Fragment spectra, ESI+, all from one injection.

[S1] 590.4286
590.428	12	C31H60NO9+ precursor
580.721	3
573.402	27	C31H57O9+ (loss of NH3)
492.015	3
447.259	7	C22H39O9+
335.259	8
291.232	50	C19H31O2+
273.220	4
247.206	34	C17H27O+
235.134	4	C14H19O3+
221.139	6
209.118	9	C12H17O3+
191.107	4
177.112	24
167.108	3
165.092	28	C10H13O2+
163.112	8	C11H15O+
149.097	4
147.081	13	C10H11O+
135.080	4	C9H11O+
133.086	87
131.071	7	C6H11O3+
121.065	29	C8H9O+
93.070	4
91.905	5
89.060	100
87.044	16	C4H7O2+
85.102	5	C6H13+
Best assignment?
[M+NH4]+ of C31H56O9; a weak lead is CCCCCCCCCc1ccc(OCCOCCOCCOCCOCCOCCOCCOCCO)cc1 or something close to it. Likely class: Phenol ethers. tR 5.4 min.
Chance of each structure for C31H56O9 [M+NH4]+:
- 30% CCCCCCCCCc1ccc(OCCOCCOCCOCCOCCOCCOCCOCCO)cc1
- 20% CCCCCCC(C)(C)c1ccc(OCCOCCOCCOCCOCCOCCOCCOCCO)cc1
- 50% other

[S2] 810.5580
810.564	6	C41H80NO14+ precursor
589.703	3
335.258	3
291.232	32	C19H31O2+
275.313	3
273.219	5
255.786	3
255.161	3
247.952	3
247.206	18	C17H27O+
209.118	5	C12H17O3+
193.123	4
177.112	21	C8H17O4+
175.111	3
175.096	9	C8H15O4+
165.091	8	C10H13O2+
163.112	5	C11H15O+
149.096	9	C10H13O+
147.080	9	C10H11O+
135.081	6	C9H11O+
133.086	62	C6H13O3+
131.071	12	C6H11O3+
121.065	14	C8H9O+
107.071	4
89.060	100	C4H9O2+
87.044	29	C4H7O2+
85.101	15	C6H13+
What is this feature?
[M+NH4]+ of C41H76O14; a weak lead is CCCCCCCCCc1ccc(OCCOCCOCCOCCOCCOCCOCCOCCOCCOCCOCCOCCOCCO)cc1 or something close to it. tR 5.4 min.
Chance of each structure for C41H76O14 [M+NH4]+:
- 23% CCCCCCCCCc1ccc(OCCOCCOCCOCCOCCOCCOCCOCCOCCOCCOCCOCCOCCO)cc1
- 5% CCCCCCC(C)(C)c1ccc(OCCOCCOCCOCCOCCOCCOCCOCCOCCOCCOCCOCCOCCO)cc1
- 5% CCC(C)CCC(CC)c1ccc(OCCOCCOCCOCCOCCOCCOCCOCCOCCOCCOCCOCCOCCO)cc1
- 3% CCCCCC(C)(CC)c1ccc(OCCOCCOCCOCCOCCOCCOCCOCCOCCOCCOCCOCCOCCO)cc1
- 64% other

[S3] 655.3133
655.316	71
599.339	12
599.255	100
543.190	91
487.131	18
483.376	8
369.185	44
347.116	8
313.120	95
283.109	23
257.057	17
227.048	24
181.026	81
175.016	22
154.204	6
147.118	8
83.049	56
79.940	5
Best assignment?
Small ions: 147.118 C11H15+, 83.049 C5H7O+. Formula: undetermined. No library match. tR 5.4 min.

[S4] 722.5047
722.500	4	C37H72NO12+ precursor
705.480	6	C37H69O12+ (loss of NH3)
335.259	5	C21H35O3+
317.247	3
291.232	30	C19H31O2+
273.221	4
247.206	26	C17H27O+
236.150	7	C10H22NO5+
235.133	2
221.138	3
211.133	3
209.118	3
191.107	3
177.113	18	C8H17O4+
175.097	6	C8H15O4+
165.091	9	C10H13O2+
163.112	4
149.096	4
147.081	10	C10H11O+
135.081	4
133.086	66	C6H13O3+
131.070	10	C6H11O3+
121.065	14	C8H9O+
117.091	2
93.070	2
89.060	100	C4H9O2+
87.044	24	C4H7O2+
85.101	21	C6H13+
Which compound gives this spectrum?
[M+NH4]+ of C37H68O12; a weak lead is CCCCCCCCCc1ccc(OCCOCCOCCOCCOCCOCCOCCOCCOCCOCCOCCO)cc1 or something close to it. Likely class: Phenol ethers. tR 5.4 min.
Chance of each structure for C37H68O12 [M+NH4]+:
- 37% CCCCCCCCCc1ccc(OCCOCCOCCOCCOCCOCCOCCOCCOCCOCCOCCO)cc1
- 11% CCCCCCC(C)(C)c1ccc(OCCOCCOCCOCCOCCOCCOCCOCCOCCOCCOCCO)cc1
- 6% CCC(C)CCC(CC)c1ccc(OCCOCCOCCOCCOCCOCCOCCOCCOCCOCCOCCO)cc1
- 46% other

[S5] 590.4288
590.427	5	C31H60NO9+ precursor
573.400	15	C31H57O9+ (loss of NH3)
522.376	7
447.259	9	C22H39O9+
435.308	7
335.258	7
291.232	38	C19H31O2+
273.222	4
255.159	2
247.206	28	C17H27O+
235.133	3
221.138	3
209.117	7	C12H17O3+
191.107	4
177.112	19
175.097	2
165.091	19	C10H13O2+
163.112	3
149.096	5	C10H13O+
147.081	12	C10H11O+
135.081	3
133.086	68
131.070	5	C6H11O3+
121.065	27	C8H9O+
93.070	4
89.060	100
87.044	15	C4H7O2+
85.101	22	C6H13+
What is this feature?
[M+NH4]+ of C31H56O9; a weak lead is CCCCCCCCCc1ccc(OCCOCCOCCOCCOCCOCCOCCOCCO)cc1 or something close to it. Likely class: Phenol ethers. tR 5.5 min.
Chance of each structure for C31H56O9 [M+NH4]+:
- 30% CCCCCCCCCc1ccc(OCCOCCOCCOCCOCCOCCOCCOCCO)cc1
- 20% CCCCCCC(C)(C)c1ccc(OCCOCCOCCOCCOCCOCCOCCOCCO)cc1
- 50% other

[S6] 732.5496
673.498	1
658.537	18
645.507	100
547.335	10	C24H51O13+
446.385	66
402.298	2
391.284	6	C24H39O4+
389.265	3
382.053	1
380.319	2
367.288	1
363.250	2
283.176	2
221.139	3
177.112	21	C8H17O4+
175.097	2
162.113	2
144.102	4
133.086	70	C6H13O3+
131.070	5	C6H11O3+
117.091	2
113.060	8	C6H9O2+
91.905	3
89.060	96	C4H9O2+
87.044	11	C4H7O2+
85.101	2
85.029	3
81.070	1
Best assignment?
C36H78NO13+; most likely C36H74O13 as [M+NH4]+. No structure assigned. Likely class: Organooxygen compounds. tR 5.5 min.
Chance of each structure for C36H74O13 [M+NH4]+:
- 48% CCCCCCCCCCCCOCCOCCOCCOCCOCCOCCOCCOCCOCCOCCOCCOCCO
- 52% other

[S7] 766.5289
766.526	5	C39H76NO13+ precursor
749.499	7
695.442	5
679.531	13
577.519	15	C37H69O4+
335.260	5	C21H35O3+
291.232	30	C19H31O2+
255.160	4
247.206	23	C17H27O+
180.956	4
177.112	15	C8H17O4+
175.098	5	C8H15O4+
165.091	8	C10H13O2+
163.112	5	C11H15O+
149.097	14	C10H13O+
148.888	3
147.080	17	C10H11O+
135.081	7	C9H11O+
133.086	70	C6H13O3+
131.071	9	C6H11O3+
121.065	19	C8H9O+
107.049	3
89.060	100	C4H9O2+
87.044	23	C4H7O2+
85.101	17	C6H13+
What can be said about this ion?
[M+NH4]+ of C39H72O13; a weak lead is CCCCCCCCCc1ccc(OCCOCCOCCOCCOCCOCCOCCOCCOCCOCCOCCOCCO)cc1 or something close to it. tR 5.5 min.
Chance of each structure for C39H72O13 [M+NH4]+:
- 33% CCCCCCCCCc1ccc(OCCOCCOCCOCCOCCOCCOCCOCCOCCOCCOCCOCCO)cc1
- 4% CCCCCCC(C)(C)c1ccc(OCCOCCOCCOCCOCCOCCOCCOCCOCCOCCOCCOCCO)cc1
- 63% other

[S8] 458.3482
458.353	2	C25H48NO6+ precursor
447.345	1
441.321	24	C25H45O6+ (loss of NH3)
357.378	1
355.189	2
335.258	2
315.181	100	C16H27O6+
291.232	16
271.155	3
247.206	17	C17H27O+
227.128	5	C12H19O4+
209.118	22	C12H17O3+
177.113	10
165.091	50	C10H13O2+
163.112	2
147.081	9	C10H11O+
139.076	1
133.086	59
121.065	78	C8H9O+
119.086	2
119.050	2
95.049	1
93.070	8	C7H9+
91.905	2
91.054	2
89.060	81
87.044	3
85.101	15	C6H13+
What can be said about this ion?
[M+NH4]+ of C25H44O6; a weak lead is CCCCCCCCCc1ccc(OCCOCCOCCOCCOCCO)cc1 or something close to it. Likely class: Benzene and substituted derivatives. tR 5.5 min.
Chance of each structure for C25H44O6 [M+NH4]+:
- 28% CCCCCCC(C)(C)c1ccc(OCCOCCOCCOCCOCCO)cc1
- 14% CCCCCCCCCc1ccc(OCCOCCOCCOCCOCCO)cc1
- 58% other

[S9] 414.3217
397.294	9
396.293	3
309.263	3
291.232	4
280.706	1
271.154	100	C14H23O5+
247.206	7
227.129	2
209.117	11	C12H17O3+
183.102	5	C10H15O3+
177.112	4
165.091	40	C10H13O2+
147.081	4
139.076	1
133.086	20
121.101	1
121.065	61	C8H9O+
119.049	2
95.086	2
95.049	2
93.070	6	C7H9+
90.977	1
89.060	43
87.978	1
87.045	2
85.101	12	C6H13+
83.086	1
80.948	3
Annotation?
C23H44NO5+; most likely C23H40O5 as [M+NH4]+. No structure assigned. tR 5.5 min.
Chance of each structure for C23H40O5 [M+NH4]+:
- 30% CCCCCCC(C)(C)c1ccc(OCCOCCOCCOCCO)cc1
- 70% other

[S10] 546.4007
546.401	4	C29H56NO8+ precursor
529.374	22	C29H53O8+ (loss of NH3)
403.233	20	C20H35O8+
359.208	2
335.258	8
315.181	4
291.232	34	C19H31O2+
273.222	2
247.206	28	C17H27O+
235.133	2
221.138	3
211.133	3
209.118	13	C12H17O3+
191.107	3
177.112	20
165.091	26	C10H13O2+
163.112	4	C11H15O+
149.096	4
147.081	11	C10H11O+
135.081	4
133.086	70
131.071	3
121.065	38	C8H9O+
119.049	2
93.070	4
89.060	100
87.044	11	C4H7O2+
85.101	25	C6H13+
Identity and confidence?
[M+NH4]+ of C29H52O8; a weak lead is CCCCCCCCCc1ccc(OCCOCCOCCOCCOCCOCCOCCO)cc1 or something close to it. Likely class: Benzene and substituted derivatives. tR 5.5 min.
Chance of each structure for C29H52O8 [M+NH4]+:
- 22% CCCCCCCCCc1ccc(OCCOCCOCCOCCOCCOCCOCCO)cc1
- 18% CCCCCCC(C)(C)c1ccc(OCCOCCOCCOCCOCCOCCOCCO)cc1
- 60% other

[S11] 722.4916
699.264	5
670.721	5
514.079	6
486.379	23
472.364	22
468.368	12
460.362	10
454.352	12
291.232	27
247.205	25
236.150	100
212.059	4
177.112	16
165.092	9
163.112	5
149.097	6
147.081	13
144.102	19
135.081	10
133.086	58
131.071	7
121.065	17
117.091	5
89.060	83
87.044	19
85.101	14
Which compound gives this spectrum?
Small ions: 163.112 C11H15O+, 144.102 C7H14NO2+, 135.081 C9H11O+, 133.086 C6H13O3+, 131.071 C6H11O3+, 121.065 C8H9O+, 89.060 C4H9O2+, 87.044 C4H7O2+, 85.101 C6H13+. Formula: undetermined. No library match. tR 5.6 min.

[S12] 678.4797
678.477	4	C35H68NO11+ precursor
661.451	7	C35H65O11+ (loss of NH3)
591.492	5
535.310	5	C26H47O11+
444.277	3
335.259	7	C21H35O3+
322.356	3
291.233	37	C19H31O2+
273.222	4
247.206	19	C17H27O+
209.118	5	C12H17O3+
191.107	4
185.926	3
177.112	22	C8H17O4+
175.097	5	C8H15O4+
165.091	12	C10H13O2+
163.112	5	C11H15O+
149.096	19	C10H13O+
147.080	16	C10H11O+
135.081	11	C9H11O+
133.086	76	C6H13O3+
131.070	5	C6H11O3+
121.065	20	C8H9O+
119.049	5	C8H7O+
91.054	3
89.060	100	C4H9O2+
87.044	17	C4H7O2+
85.101	18	C6H13+
What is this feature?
[M+NH4]+ of C35H64O11; a weak lead is CCCCCCCCCc1ccc(OCCOCCOCCOCCOCCOCCOCCOCCOCCOCCO)cc1 or something close to it. Likely class: Phenol ethers. tR 5.6 min.
Chance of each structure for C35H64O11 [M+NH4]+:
- 18% CCCCCCCCCc1ccc(OCCOCCOCCOCCOCCOCCOCCOCCOCCOCCO)cc1
- 14% CCCCCCC(C)(C)c1ccc(OCCOCCOCCOCCOCCOCCOCCOCCOCCOCCO)cc1
- 6% CC(C)CC(C)CC(C)c1ccc(OCCOCCOCCOCCOCCOCCOCCOCCOCCOCCO)cc1
- 62% other

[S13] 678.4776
661.450	8
335.259	6	C21H35O3+
291.993	3
291.232	32	C19H31O2+
247.206	18	C17H27O+
245.143	4
209.118	5	C12H17O3+
193.121	3
177.112	22	C8H17O4+
175.097	5	C8H15O4+
167.106	4	C10H15O2+
165.091	12	C10H13O2+
163.111	6	C11H15O+
149.096	7	C10H13O+
147.081	17	C10H11O+
135.081	11	C9H11O+
133.086	70	C6H13O3+
131.070	8	C6H11O3+
121.150	3
121.065	22	C8H9O+
119.086	5	C9H11+
111.857	3
108.107	4
107.086	4
91.902	4
89.060	100	C4H9O2+
87.044	18	C4H7O2+
85.102	13	C6H13+
Best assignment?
[M+NH4]+ of C35H64O11; a weak lead is CCCCCCCCCc1ccc(OCCOCCOCCOCCOCCOCCOCCOCCOCCOCCO)cc1 or something close to it. Likely class: Phenol ethers. tR 5.6 min.
Chance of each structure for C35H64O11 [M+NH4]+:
- 18% CCCCCCCCCc1ccc(OCCOCCOCCOCCOCCOCCOCCOCCOCCOCCO)cc1
- 14% CCCCCCC(C)(C)c1ccc(OCCOCCOCCOCCOCCOCCOCCOCCOCCOCCO)cc1
- 6% CC(C)CC(C)CC(C)c1ccc(OCCOCCOCCOCCOCCOCCOCCOCCOCCOCCO)cc1
- 62% other

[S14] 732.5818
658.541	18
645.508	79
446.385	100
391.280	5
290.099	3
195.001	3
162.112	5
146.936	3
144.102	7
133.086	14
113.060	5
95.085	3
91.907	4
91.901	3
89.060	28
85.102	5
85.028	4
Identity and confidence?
Small ions: 162.112 C7H16NO3+, 144.102 C7H14NO2+, 133.086 C6H13O3+, 113.060 C6H9O2+, 89.060 C4H9O2+. Formula: undetermined. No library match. tR 5.6 min.

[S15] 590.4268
590.424	5	C31H60NO9+ precursor
573.400	15	C31H57O9+ (loss of NH3)
494.891	3
447.259	12	C22H39O9+
335.258	5
291.232	32	C19H31O2+
265.165	3
247.206	18	C17H27O+
221.138	4
209.118	6	C12H17O3+
207.140	2
193.122	5	C12H17O2+
191.107	3
177.112	20
175.097	2
165.091	23	C10H13O2+
163.112	6	C11H15O+
149.096	15	C10H13O+
147.081	16	C10H11O+
135.081	10	C9H11O+
133.086	71
131.071	6	C6H11O3+
121.065	33	C8H9O+
119.049	3
91.054	4
89.060	100
87.044	12	C4H7O2+
85.101	17	C6H13+
What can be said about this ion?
[M+NH4]+ of C31H56O9; a weak lead is CCCCCCCCCc1ccc(OCCOCCOCCOCCOCCOCCOCCOCCO)cc1 or something close to it. Likely class: Phenol ethers. tR 5.6 min.
Chance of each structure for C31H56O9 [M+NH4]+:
- 30% CCCCCCCCCc1ccc(OCCOCCOCCOCCOCCOCCOCCOCCO)cc1
- 20% CCCCCCC(C)(C)c1ccc(OCCOCCOCCOCCOCCOCCOCCOCCO)cc1
- 50% other

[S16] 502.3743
502.377	3	C27H52NO7+ precursor
485.348	29	C27H49O7+ (loss of NH3)
359.207	44	C18H31O7+
335.258	5
315.181	6	C16H27O6+
291.232	39
271.155	6	C14H23O5+
253.143	2
247.206	19	C17H27O+
235.133	2
209.118	15	C12H17O3+
191.107	2
177.127	3
177.112	21
165.091	41	C10H13O2+
163.112	5	C11H15O+
149.097	17	C10H13O+
147.080	14	C10H11O+
135.081	7	C9H11O+
133.086	70
121.065	64	C8H9O+
119.049	3
93.070	7	C7H9+
91.904	3
91.054	4
89.060	100
87.044	5	C4H7O2+
85.101	22	C6H13+
Best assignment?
[M+NH4]+ of C27H48O7; a weak lead is CCCCCCCCCc1ccc(OCCOCCOCCOCCOCCOCCO)cc1 or something close to it. Likely class: Benzene and substituted derivatives. tR 5.6 min.
Chance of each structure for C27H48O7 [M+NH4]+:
- 21% CCCCCCC(C)(C)c1ccc(OCCOCCOCCOCCOCCOCCO)cc1
- 14% CCCCCCCCCc1ccc(OCCOCCOCCOCCOCCOCCO)cc1
- 65% other

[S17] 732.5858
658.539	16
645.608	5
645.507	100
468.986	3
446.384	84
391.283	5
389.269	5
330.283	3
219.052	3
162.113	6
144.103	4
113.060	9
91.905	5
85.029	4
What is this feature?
Small ions: 162.113 C7H16NO3+, 113.060 C6H9O2+. Formula: undetermined. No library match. tR 5.6 min.

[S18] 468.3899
451.363	2
283.175	60	C12H27O7+
239.149	5	C10H23O6+
221.140	1
195.123	3
177.112	20
151.097	1
133.086	66
107.071	2
89.060	100
87.044	2
85.101	1
Best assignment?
C24H54NO7+; most likely C24H50O7 as [M+NH4]+. No structure assigned. Likely class: Organooxygen compounds. tR 5.7 min.
Chance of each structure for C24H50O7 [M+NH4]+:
- 38% Hexaethylene glycol monododecyl ether, CCCCCCCCCCCCOCCOCCOCCOCCOCCOCCO
- 5% CCCCCCCCCCC(C)OCCOCCOCCOCCOCCOCCO (in silico)
- 57% other

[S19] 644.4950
587.693	7
452.305	5
356.254	6
276.753	5
257.247	9	C16H33O2+
177.113	17	C8H17O4+
133.086	54	C6H13O3+
117.091	6	C6H13O2+
99.117	6	C7H15+
97.101	10	C7H13+
89.060	100	C4H9O2+
87.044	5	C4H7O2+
85.101	12	C6H13+
83.096	5
Best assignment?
[M+NH4]+ of C32H66O11; a weak lead is CCCCCCCCCCCCOCCOCCOCCOCCOCCOCCOCCOCCOCCOCCO or something close to it. Likely class: Organooxygen compounds. tR 5.7 min.
Chance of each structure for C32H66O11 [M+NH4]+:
- 65% CCCCCCCCCCCCOCCOCCOCCOCCOCCOCCOCCOCCOCCOCCO
- 3% CC(C)CC(C)CC(CC(C)C)OCCOCCOCCOCCOCCOCCOCCOCCOCCOCCO
- 32% other

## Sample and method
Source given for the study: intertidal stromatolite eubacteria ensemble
Mass spectrometer: Q Exactive
Preparation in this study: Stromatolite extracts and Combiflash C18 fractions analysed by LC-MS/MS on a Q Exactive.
Setting: intertidal pool
Project: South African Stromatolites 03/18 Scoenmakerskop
